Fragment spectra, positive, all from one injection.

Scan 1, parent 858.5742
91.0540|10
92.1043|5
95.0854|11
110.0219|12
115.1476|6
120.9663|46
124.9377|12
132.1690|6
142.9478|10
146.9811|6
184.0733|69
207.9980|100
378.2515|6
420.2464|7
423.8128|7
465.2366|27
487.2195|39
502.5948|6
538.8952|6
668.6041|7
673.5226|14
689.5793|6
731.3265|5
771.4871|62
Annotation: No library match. Formula: undetermined. Fragments with one fitting formula: 115.1476 C8H19+, 95.0854 C7H11+, 91.0540 C7H7+. Retention time: 35.9 min.

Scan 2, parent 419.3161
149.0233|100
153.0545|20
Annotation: C26H43O4+; most likely C26H42O4 as [M+H]+. No structure assigned. Class: Benzene and substituted derivatives. Estimated probability 0.70. Retention time: 34.2 min.
Candidates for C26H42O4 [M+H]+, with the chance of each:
0.18 Diisononyl phthalate, CC(C)CCCCCCOC(=O)c1ccccc1C(=O)OCCCCCCC(C)C
0.05 Octyl decyl phthalate, CCCCCCCCCCOC(=O)c1ccccc1C(=O)OCCCCCCCC
0.04 Dinonyl phthalate, CCCCCCCCCOC(=O)c1ccccc1C(=O)OCCCCCCCCC
0.73 none of these
Fragment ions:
149.0233 C8H5O3+
153.0545 C8H9O3+

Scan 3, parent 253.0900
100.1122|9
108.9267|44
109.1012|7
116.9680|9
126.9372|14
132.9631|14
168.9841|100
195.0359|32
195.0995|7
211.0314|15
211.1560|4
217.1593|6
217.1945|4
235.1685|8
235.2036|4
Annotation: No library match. Formula: undetermined. Fragments with one fitting formula: 109.1012 C8H13+. Retention time: 34.5 min.

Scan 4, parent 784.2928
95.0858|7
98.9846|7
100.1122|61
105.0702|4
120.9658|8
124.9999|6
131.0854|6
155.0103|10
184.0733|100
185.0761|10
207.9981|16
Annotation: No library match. Formula: undetermined. Fragments with one fitting formula: 131.0854 C10H11+, 100.1122 C6H14N+, 95.0858 C7H11+. Retention time: 34.9 min.

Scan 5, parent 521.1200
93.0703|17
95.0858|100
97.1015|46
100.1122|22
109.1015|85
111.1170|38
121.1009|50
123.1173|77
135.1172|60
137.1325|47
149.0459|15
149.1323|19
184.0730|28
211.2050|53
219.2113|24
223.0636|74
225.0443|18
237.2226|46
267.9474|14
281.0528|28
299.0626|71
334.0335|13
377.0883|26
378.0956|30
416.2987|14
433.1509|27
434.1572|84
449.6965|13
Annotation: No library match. Formula: undetermined. Fragments with one fitting formula: 149.1323 C11H17+, 137.1325 C10H17+, 135.1172 C10H15+, 123.1173 C9H15+, 121.1009 C9H13+, 111.1170 C8H15+, 109.1015 C8H13+, 100.1122 C6H14N+, 97.1015 C7H13+, 95.0858 C7H11+, 93.0703 C7H9+. Retention time: 34.4 min.

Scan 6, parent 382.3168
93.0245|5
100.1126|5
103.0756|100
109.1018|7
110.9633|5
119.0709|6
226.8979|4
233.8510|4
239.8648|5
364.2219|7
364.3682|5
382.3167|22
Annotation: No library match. Formula: undetermined. Fragments with one fitting formula: 119.0709 C5H11O3+, 109.1018 C8H13+, 103.0756 C5H11O2+. Retention time: 35.8 min.

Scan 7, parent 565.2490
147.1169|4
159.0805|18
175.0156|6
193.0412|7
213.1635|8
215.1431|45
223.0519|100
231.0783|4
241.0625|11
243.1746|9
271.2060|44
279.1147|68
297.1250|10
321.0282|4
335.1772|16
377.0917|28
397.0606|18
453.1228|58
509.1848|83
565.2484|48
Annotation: Ion formula probably C29H43O7P2+. Estimated probability 0.58. Retention time: 33.7 min.
Fragment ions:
147.1169 C11H15+
159.0805 C11H11O+
175.0156 C6H8O4P+
213.1635 C16H21+
215.1431 C15H19O+
223.0519 C11H12O3P+
231.0783 C10H16O4P+
241.0625 C11H14O4P+
243.1746 C17H23O+
271.2060 C19H27O+
279.1147 C15H20O3P+
297.1250 C15H22O4P+
321.0282 C11H15O7P2+
335.1772 C19H28O3P+
377.0917 C15H23O7P2+
397.0606 C17H19O7P2+
453.1228 C21H27O7P2+
509.1848 C25H35O7P2+ loss of C4H8
565.2484 C29H43O7P2+ precursor

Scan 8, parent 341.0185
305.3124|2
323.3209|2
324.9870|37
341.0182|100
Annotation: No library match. Candidate ion formulas, none certain: C10H15O9P2+ (score 0.41, explains 70%). Retention time: 34.8 min.

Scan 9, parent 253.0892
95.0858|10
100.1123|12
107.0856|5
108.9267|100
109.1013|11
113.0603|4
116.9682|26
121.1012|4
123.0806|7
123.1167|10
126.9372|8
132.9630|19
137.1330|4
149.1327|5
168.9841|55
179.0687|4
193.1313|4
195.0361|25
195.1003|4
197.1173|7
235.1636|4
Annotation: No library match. Formula: undetermined. Fragments with one fitting formula: 123.1167 C9H15+, 123.0806 C8H11O+, 109.1013 C8H13+, 95.0858 C7H11+. Retention time: 33.5 min.

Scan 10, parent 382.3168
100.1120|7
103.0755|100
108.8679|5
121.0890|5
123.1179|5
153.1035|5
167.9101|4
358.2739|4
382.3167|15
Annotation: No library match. Formula: undetermined. Fragments with one fitting formula: 103.0755 C5H11O2+, 100.1120 C6H14N+. Retention time: 33.1 min.

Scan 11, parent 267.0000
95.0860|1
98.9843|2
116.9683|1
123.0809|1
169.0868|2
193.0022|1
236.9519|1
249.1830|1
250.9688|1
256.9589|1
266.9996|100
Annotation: Likely inorganic or metal-containing ion. A better scan would help confirm this. Estimated probability 0.78. Retention time: 35.0 min.

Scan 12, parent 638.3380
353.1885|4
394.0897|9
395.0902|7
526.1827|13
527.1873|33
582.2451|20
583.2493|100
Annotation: Ion formula probably C33H54NO7P2+. Another ion of the same compound would help confirm this. Much of the strong signal is not assigned to this ion. Retention time: 34.5 min.

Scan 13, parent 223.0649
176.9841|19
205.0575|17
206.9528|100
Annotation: Likely siloxane background ion. A better scan would help confirm this. Estimated probability 0.93. Retention time: 35.2 min.

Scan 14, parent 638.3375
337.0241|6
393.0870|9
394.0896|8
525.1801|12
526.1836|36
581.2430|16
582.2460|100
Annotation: Ion formula probably C33H54NO7P2+. Another ion of the same compound would help confirm this. Much of the strong signal is not assigned to this ion. Retention time: 33.5 min.

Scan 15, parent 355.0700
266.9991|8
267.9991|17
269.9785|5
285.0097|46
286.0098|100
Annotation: Likely siloxane background ion. A better scan would help confirm this. Estimated probability 0.93. Retention time: 35.1 min.

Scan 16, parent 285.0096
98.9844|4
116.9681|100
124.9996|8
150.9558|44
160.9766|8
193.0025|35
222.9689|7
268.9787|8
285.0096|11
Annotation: Likely inorganic or metal-containing ion. Estimated probability 0.80. Retention time: 35.3 min.

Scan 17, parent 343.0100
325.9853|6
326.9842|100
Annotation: Likely inorganic or metal-containing ion. Estimated probability 0.65. Retention time: 35.5 min.

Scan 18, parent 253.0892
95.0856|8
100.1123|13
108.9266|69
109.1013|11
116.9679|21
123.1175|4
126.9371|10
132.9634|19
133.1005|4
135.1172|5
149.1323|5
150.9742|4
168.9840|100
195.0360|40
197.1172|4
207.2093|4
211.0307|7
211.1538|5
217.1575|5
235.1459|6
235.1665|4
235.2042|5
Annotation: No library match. Formula: undetermined. Fragments with one fitting formula: 149.1323 C11H17+, 109.1013 C8H13+, 95.0856 C7H11+. Retention time: 35.6 min.

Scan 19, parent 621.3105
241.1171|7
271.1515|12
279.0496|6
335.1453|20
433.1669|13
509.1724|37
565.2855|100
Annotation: C33H51O7P2+; most likely C33H50O7P2 as [M+H]+. No structure assigned. Class: Benzene and substituted derivatives. A better scan would help confirm this. Estimated probability 0.89. Retention time: 35.6 min.
Candidates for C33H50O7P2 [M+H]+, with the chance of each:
0.29 CC(C)(C)c1ccc(OP2OCC3(CO2)COP(=O)(Oc2ccc(C(C)(C)C)cc2C(C)(C)C)OC3)c(C(C)(C)C)c1
0.03 CC(C)(C)c1ccc(OP2(=O)OCC3(CO2)COP(=O)(c2ccc(C(C)(C)C)cc2C(C)(C)C)OC3)c(C(C)(C)C)c1 (in silico)
0.68 none of these
Fragment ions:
335.1453 C25H19O+
565.2855 C30H47O6P2+ loss of C3H4O

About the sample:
Organism: Mus musculus
Mass spectrometer: LTQ Orbitrap Velos
Study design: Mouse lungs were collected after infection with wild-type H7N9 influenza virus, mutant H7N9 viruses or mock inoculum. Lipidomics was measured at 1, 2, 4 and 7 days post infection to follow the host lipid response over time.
Time: 2 days
Material: lung
Method: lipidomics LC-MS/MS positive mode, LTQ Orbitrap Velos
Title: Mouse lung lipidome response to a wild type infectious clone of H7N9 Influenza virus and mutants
Keywords: omics, lipidomics, H7N9
MassIVE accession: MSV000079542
